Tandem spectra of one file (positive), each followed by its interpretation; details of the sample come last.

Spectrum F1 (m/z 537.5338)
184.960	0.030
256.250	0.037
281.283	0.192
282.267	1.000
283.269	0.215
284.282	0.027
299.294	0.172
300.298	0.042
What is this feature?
Ranked ion formulas (unconfirmed): C34H69N2O2+ (63% of fragment height). Elutes at 521 s.

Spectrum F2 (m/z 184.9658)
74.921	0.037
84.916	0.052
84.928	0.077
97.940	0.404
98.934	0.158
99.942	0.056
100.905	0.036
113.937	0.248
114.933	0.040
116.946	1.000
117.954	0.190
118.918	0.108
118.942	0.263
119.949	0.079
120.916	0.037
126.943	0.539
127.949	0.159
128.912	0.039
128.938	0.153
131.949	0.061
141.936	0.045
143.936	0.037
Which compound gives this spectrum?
Reads as inorganic or metal-containing ion. Elutes at 572 s.

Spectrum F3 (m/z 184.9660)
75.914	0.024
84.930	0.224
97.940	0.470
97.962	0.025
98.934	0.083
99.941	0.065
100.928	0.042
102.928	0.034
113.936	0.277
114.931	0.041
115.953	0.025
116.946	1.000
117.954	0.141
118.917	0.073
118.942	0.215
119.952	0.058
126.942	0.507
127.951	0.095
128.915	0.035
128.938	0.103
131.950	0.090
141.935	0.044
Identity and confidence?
Reads as inorganic or metal-containing ion. Elutes at 578 s.

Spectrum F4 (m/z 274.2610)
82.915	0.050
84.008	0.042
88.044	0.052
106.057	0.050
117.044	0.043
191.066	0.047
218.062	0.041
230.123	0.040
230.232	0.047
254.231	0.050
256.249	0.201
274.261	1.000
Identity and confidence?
Precursor loses H2O to 256.249. Elutes at 519 s.

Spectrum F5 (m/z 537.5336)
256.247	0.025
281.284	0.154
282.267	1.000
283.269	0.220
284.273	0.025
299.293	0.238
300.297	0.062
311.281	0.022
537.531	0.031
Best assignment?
Ranked ion formulas (unconfirmed): C34H69N2O2+ (64% of fragment height). Elutes at 522 s.

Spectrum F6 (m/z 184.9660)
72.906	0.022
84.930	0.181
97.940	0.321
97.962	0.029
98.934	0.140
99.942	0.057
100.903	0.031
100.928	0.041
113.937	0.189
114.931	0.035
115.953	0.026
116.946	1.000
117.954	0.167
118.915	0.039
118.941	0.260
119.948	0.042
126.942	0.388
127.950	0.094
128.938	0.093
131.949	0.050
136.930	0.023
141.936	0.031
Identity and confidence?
Reads as inorganic or metal-containing ion. Elutes at 577 s.

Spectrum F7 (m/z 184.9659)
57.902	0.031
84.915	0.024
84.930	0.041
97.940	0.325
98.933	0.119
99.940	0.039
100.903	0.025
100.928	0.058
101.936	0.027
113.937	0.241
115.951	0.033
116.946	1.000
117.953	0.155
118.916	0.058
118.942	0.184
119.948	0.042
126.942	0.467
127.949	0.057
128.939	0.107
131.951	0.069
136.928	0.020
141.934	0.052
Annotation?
Reads as inorganic or metal-containing ion. Elutes at 574 s.

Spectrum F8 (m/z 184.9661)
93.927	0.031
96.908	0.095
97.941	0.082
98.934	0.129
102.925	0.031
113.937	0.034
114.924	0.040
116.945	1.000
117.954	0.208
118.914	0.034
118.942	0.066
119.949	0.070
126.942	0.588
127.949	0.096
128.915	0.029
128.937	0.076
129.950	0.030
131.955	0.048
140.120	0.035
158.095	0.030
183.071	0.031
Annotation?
Reads as inorganic or metal-containing ion. Elutes at 568 s.

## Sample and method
MS platform: impact HD
Preparation in this study: Culture on ISP2 agar 4 days, extracted with 50% MeOH/water, freeze-dried and resuspended; UltiMate 3000 UPLC, Kinetex 1.7 um C18 column, Bruker Maxis Impact Q-TOF, ESI positive.
Medium: ISP2 agar
Extract: 50% methanol in water
Method: C18 reversed phase, positive ESI, Q-TOF (impact HD)
Run type: medium control
Title: Amycolatopsis sp AA4 - small dataset
MassIVE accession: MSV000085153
